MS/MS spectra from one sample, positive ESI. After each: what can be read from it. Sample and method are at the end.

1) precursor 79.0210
44.9755 | 0.11; 44.9809 | 0.31; 45.9867 | 0.03; 46.9948 | 0.57 <CH3S+ (loss of CH4O)>; 47.8051 | 0.13; 47.9667 | 0.10; 48.9907 | 0.18; 61.0100 | 0.15 <C2H5S+ (loss of H2O)>; 61.4570 | 0.05; 62.0184 | 0.10; 62.9889 | 0.03; 63.7663 | 0.07; 63.9976 | 1.00; 64.7068 | 0.05; 64.7307 | 0.03; 64.7647 | 0.04; 64.9708 | 0.03; 65.0006 | 0.03; 68.8205 | 0.03; 79.0218 | 0.50 <C2H7OS+ (precursor)>
Annotation: The ion is C2H7OS+. Class: Sulfoxides. Estimated probability 0.93. Eluted at 0.8 min.

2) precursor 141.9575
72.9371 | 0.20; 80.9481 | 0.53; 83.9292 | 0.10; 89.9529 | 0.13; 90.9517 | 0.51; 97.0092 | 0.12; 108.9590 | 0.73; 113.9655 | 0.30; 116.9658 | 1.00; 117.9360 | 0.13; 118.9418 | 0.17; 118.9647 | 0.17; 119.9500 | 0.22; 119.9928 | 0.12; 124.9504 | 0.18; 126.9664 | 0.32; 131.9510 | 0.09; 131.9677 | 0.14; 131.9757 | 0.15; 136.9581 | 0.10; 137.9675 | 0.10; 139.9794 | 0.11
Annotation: Reads as inorganic or metal-containing ion. Estimated probability 0.65. Eluted at 0.4 min.

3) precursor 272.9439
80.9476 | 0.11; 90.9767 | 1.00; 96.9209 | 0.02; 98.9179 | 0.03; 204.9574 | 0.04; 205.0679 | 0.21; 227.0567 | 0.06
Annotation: Reads as inorganic or metal-containing ion. Estimated probability 0.80. Eluted at 0.7 min.

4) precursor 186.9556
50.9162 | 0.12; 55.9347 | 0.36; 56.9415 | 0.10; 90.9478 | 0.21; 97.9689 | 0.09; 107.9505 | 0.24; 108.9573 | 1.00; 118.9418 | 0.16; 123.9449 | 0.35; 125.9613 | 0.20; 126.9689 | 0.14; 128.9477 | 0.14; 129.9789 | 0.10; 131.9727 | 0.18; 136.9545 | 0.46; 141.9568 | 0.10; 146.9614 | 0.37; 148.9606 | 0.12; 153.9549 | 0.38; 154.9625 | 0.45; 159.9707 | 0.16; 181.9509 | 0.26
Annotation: Reads as inorganic or metal-containing ion. A better scan would help confirm this. Estimated probability 0.78. Eluted at 0.5 min.

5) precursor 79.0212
44.9633 | 0.07; 44.9789 | 0.12 <CHS+ (loss of CH6O)>; 45.9862 | 0.09; 46.9566 | 0.06; 46.9724 | 0.05; 46.9952 | 0.97 <CH3S+ (loss of CH4O)>; 47.0498 | 0.05 <C2H7O+ (loss of S)>; 51.3695 | 0.03; 61.0112 | 0.09 <C2H5S+ (loss of H2O)>; 62.0190 | 0.04; 62.1687 | 0.04; 62.8576 | 0.04; 63.4327 | 0.04; 63.9976 | 1.00; 64.7395 | 0.06; 65.0039 | 0.15; 65.9928 | 0.23; 79.0212 | 0.24 <C2H7OS+ (precursor)>
Annotation: The ion is C2H7OS+. Class: Sulfoxides. Estimated probability 0.93. Eluted at 0.9 min.

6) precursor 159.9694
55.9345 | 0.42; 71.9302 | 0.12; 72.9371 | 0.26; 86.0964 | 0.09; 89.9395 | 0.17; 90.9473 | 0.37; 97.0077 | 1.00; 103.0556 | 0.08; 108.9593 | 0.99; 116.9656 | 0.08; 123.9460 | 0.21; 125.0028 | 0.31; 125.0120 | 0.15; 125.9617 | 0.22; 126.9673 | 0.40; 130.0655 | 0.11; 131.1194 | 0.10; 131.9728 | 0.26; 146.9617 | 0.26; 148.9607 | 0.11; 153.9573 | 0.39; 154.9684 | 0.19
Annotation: Reads as inorganic or metal-containing ion. Estimated probability 0.80. Eluted at 0.3 min.

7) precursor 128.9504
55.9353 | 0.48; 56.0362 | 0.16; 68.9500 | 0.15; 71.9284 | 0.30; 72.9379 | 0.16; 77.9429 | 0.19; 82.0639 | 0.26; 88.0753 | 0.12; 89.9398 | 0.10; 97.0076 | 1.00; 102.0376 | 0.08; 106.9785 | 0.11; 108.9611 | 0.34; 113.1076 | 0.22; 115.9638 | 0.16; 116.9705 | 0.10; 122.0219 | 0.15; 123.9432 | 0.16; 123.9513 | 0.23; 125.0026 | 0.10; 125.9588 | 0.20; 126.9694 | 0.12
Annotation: Ion formula probably C2H3Cl2O2+. Some main peaks are unassigned, so the spectrum may be mixed. Eluted at 0.4 min.

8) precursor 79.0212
44.9799 | 0.16 <CHS+ (loss of CH6O)>; 45.9875 | 0.12; 46.9951 | 0.89 <CH3S+ (loss of CH4O)>; 47.5503 | 0.05; 48.9901 | 0.07; 55.7339 | 0.06; 59.9892 | 0.03; 61.0100 | 0.17 <C2H5S+ (loss of H2O)>; 62.0182 | 0.05; 62.0845 | 0.03; 63.9979 | 1.00; 64.1160 | 0.05; 64.7390 | 0.10; 64.8622 | 0.05; 64.9691 | 0.06; 65.9942 | 0.08; 66.0031 | 0.04; 79.0218 | 0.22 <C2H7OS+ (precursor)>
Annotation: The ion is C2H7OS+. Class: Sulfoxides. Estimated probability 0.93. Eluted at 0.9 min.

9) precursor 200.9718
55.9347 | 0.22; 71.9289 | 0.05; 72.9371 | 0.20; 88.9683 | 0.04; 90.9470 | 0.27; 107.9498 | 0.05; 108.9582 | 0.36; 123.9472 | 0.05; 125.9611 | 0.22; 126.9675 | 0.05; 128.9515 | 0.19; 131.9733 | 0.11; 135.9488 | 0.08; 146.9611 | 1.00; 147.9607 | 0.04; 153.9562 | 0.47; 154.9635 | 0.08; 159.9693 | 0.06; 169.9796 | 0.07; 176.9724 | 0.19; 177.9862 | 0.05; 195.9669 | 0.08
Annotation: Reads as inorganic or metal-containing ion. Estimated probability 0.80. Eluted at 0.4 min.

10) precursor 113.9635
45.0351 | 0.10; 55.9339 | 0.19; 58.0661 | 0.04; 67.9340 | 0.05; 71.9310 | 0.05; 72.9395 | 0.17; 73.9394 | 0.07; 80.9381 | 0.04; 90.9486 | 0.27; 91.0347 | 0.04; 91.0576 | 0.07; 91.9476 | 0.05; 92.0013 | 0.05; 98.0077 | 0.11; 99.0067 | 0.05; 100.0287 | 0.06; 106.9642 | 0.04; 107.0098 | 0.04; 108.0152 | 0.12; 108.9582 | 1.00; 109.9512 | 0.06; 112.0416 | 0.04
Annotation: Reads as inorganic or metal-containing ion. Estimated probability 0.80. Eluted at 0.4 min.

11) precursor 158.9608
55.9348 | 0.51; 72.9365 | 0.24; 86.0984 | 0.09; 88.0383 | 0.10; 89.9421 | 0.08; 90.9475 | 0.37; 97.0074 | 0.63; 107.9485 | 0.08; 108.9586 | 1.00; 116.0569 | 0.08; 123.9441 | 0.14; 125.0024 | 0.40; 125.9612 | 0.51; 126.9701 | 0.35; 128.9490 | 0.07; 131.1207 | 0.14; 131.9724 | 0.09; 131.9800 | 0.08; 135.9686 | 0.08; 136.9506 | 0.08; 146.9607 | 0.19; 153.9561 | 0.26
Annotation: Reads as inorganic or metal-containing ion. Estimated probability 0.80. Eluted at 0.3 min.

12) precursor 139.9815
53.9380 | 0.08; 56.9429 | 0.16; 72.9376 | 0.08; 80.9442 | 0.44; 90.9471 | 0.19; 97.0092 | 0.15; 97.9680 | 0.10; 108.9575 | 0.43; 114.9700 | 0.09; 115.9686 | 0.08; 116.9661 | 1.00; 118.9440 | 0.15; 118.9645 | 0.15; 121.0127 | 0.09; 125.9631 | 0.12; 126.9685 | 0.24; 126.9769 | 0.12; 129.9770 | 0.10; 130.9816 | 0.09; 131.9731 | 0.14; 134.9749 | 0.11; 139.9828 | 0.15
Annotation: Reads as inorganic or metal-containing ion. Estimated probability 0.65. Eluted at 0.4 min.

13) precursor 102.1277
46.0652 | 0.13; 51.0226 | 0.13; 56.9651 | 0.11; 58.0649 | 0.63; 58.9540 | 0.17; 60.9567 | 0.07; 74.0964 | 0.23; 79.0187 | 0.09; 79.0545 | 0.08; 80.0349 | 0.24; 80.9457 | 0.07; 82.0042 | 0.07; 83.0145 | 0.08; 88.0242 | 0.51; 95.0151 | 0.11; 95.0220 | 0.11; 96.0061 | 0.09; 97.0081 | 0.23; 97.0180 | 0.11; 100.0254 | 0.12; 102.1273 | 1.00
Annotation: C6H16N+; most likely C6H15N as [M+H]+. No structure assigned. Eluted at 0.6 min.

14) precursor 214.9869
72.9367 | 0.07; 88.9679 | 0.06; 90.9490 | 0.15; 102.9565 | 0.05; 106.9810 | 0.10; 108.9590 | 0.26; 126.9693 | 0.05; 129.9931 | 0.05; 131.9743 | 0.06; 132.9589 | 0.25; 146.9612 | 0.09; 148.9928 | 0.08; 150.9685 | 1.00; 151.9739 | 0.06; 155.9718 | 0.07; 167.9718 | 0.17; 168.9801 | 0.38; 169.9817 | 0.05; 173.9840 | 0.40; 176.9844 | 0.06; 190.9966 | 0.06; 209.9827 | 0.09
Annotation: Reads as inorganic or metal-containing ion. Estimated probability 0.80. Eluted at 0.3 min.

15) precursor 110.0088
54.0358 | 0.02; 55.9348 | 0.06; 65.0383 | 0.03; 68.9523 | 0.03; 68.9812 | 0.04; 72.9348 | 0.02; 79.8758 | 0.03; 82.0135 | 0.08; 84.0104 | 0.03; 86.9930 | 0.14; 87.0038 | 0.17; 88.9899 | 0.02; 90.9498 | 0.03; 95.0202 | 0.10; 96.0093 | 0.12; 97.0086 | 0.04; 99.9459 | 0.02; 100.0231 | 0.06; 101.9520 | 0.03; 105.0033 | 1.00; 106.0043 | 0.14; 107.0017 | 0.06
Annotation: Likely magnesium adduct ion: MgC3H4NO2+. Estimated probability 0.50. Eluted at 0.6 min.

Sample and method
Organism: Dictyotales
MS platform: UHPLC-ESI-MS qTof
Study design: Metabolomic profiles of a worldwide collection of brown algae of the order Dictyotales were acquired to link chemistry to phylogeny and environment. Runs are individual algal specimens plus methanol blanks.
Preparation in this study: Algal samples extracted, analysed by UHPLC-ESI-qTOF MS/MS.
Study: Dictyotales metabolomes and phylogeny project
Tags: Dictyotales, Biogeography, Chemotaxonomy, Phylogeny
Accession: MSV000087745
